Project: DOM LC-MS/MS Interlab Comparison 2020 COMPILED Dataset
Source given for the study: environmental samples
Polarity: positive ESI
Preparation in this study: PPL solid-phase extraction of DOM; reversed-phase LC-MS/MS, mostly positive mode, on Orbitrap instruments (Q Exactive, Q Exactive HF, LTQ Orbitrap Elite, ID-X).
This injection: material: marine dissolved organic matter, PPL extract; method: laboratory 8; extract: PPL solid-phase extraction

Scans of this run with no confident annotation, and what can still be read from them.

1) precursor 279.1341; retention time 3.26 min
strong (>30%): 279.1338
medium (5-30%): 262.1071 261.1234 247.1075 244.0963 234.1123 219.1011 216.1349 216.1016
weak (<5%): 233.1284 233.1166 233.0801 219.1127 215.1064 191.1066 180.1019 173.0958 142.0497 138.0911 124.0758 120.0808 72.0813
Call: Mass differences fit NH3 to 262.1071, H2O to 261.1234, CH4O to 247.1075, CH3NO to 234.1123. Likely formula C14H18N2O4 ([M+H]+, ion C14H19N2O4+). This scan alone may not settle the call. (p = 0.73)

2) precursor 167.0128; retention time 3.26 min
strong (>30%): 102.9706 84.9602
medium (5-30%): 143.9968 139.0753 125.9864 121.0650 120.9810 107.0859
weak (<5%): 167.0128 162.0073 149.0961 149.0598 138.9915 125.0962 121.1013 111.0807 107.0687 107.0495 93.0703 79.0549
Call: Likely inorganic or metal-containing ion. (p = 0.80)

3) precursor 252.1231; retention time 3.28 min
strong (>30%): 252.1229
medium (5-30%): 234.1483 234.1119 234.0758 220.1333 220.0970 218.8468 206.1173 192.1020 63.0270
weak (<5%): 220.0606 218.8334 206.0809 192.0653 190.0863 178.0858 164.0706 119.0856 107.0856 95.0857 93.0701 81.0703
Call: Mass differences fit CH4O to 220.0970, CH2O2 to 206.1173, C2H6O to 206.0809, C2H4O2 to 192.1020. Fragments: 220.0970 C12H14NO3+, 206.1173 C12H16NO2+, 206.0809 C11H12NO3+, 192.1020 C11H14NO2+, 192.0653 C10H10NO3+, 190.0863 C11H12NO2+. Ion formula C13H18NO4+; adduct and structure open.

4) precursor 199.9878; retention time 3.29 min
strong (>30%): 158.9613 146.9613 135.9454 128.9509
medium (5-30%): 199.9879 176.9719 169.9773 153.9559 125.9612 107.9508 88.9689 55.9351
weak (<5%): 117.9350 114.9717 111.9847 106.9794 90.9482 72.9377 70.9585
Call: Likely inorganic or metal-containing ion. (p = 0.80)

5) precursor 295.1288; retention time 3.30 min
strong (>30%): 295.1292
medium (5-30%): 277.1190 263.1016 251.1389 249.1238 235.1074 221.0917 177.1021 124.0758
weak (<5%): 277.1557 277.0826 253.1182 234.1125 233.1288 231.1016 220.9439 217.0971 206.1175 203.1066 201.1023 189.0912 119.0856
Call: Mass differences fit H2O to 277.1190, CO2 to 251.1389, CH2O2 to 249.1238, C2H4O2 to 235.1074. Fragment formulas: 277.1190 C14H17N2O4+, 251.1389 C13H19N2O3+, 235.1074 C12H15N2O3+, 221.0917 C11H13N2O3+, 177.1021 C10H13N2O+, 124.0758 C7H10NO+. Likely formula C14H18N2O5 ([M+H]+, ion C14H19N2O5+). (p = 0.82)

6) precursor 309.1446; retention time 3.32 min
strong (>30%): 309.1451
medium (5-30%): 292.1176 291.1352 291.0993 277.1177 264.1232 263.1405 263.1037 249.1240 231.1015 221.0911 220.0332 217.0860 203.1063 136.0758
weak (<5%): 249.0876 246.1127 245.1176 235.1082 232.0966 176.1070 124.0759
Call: Mass differences fit H2O to 291.1352, CH2O2 to 263.1405, C2H6O to 263.1037, C2H4O2 to 249.1240. Ion formula C15H21N2O5+; adduct and structure open. This scan alone may not settle the call. (p = 0.96)

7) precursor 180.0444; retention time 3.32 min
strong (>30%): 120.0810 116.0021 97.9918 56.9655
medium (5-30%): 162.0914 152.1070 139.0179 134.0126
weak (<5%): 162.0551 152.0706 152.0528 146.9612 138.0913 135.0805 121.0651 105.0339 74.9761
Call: Reads as calcium adduct ion (CaC6H10N3O+). (p = 0.77)

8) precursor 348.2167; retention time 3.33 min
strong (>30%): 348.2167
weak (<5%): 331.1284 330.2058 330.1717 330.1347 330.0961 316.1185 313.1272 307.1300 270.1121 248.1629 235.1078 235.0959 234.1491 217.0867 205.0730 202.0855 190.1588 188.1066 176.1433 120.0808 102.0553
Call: Best ion formula, uncertain: C20H30NO4+. This scan alone may not settle the call.

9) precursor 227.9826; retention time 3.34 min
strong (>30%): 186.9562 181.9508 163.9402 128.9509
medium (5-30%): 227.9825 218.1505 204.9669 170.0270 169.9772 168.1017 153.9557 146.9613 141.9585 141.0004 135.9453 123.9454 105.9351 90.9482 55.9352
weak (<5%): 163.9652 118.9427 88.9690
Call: Likely inorganic or metal-containing ion. (p = 0.80)

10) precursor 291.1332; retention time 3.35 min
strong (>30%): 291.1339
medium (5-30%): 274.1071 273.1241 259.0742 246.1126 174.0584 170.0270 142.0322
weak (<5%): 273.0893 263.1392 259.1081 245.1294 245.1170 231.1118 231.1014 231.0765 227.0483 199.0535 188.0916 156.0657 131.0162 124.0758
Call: Mass differences fit NH3 to 274.1071, H2O to 273.1241, CH4O to 259.1081, CH3NO to 246.1126. Main product ions: 274.1071 C15H16NO4+, 273.1241 C15H17N2O3+, 246.1126 C14H16NO3+. Best ion formula, uncertain: C15H19N2O4+.

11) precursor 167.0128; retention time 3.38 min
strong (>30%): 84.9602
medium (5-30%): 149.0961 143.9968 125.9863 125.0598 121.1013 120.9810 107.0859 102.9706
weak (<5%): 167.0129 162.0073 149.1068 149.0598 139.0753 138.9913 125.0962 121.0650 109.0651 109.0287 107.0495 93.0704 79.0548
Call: Likely inorganic or metal-containing ion. (p = 0.80)

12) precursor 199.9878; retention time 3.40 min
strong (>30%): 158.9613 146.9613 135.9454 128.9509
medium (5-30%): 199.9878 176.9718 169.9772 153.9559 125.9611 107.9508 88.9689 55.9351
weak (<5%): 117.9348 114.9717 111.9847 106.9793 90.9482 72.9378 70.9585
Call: Likely inorganic or metal-containing ion. (p = 0.80)

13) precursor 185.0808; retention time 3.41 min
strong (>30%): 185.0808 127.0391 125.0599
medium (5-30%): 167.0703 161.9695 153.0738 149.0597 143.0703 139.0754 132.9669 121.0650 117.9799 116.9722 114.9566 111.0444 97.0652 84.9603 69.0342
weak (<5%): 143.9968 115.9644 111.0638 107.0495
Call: Mass differences fit H2O to 167.0703, C2H2O to 143.0703, C2H4O2 to 125.0599. Fragment formulas: 143.0703 C7H11O3+, 127.0391 C6H7O3+, 125.0599 C7H9O2+, 69.0342 C4H5O+. Likely formula C9H12O4 ([M+H]+, ion C9H13O4+). (p = 0.87)

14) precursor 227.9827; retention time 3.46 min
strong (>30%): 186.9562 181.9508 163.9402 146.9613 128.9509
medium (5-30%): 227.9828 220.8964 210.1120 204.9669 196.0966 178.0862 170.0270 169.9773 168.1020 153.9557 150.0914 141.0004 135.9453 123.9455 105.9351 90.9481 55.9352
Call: Likely inorganic or metal-containing ion. (p = 0.80)

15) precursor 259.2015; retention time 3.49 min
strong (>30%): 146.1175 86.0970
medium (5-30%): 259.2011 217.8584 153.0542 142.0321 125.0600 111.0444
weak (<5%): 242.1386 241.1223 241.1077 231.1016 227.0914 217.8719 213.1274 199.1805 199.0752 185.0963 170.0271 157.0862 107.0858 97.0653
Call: Fragments: 199.1805 C11H23N2O+, 146.1175 C7H16NO2+, 125.0600 C7H9O2+, 111.0444 C6H7O2+, 97.0653 C6H9O+, 86.0970 C5H12N+. [M+H]+ of C13H26N2O3; probably Leu-leu-ome, COC(=O)C(CC(C)C)NC(=O)C(N)CC(C)C or a near isomer. Class: Carboxylic acids and derivatives. (p = 0.74).
Possible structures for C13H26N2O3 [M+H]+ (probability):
Leu-leu-ome, COC(=O)C(CC(C)C)NC(=O)C(N)CC(C)C 0.25
none of these 0.75
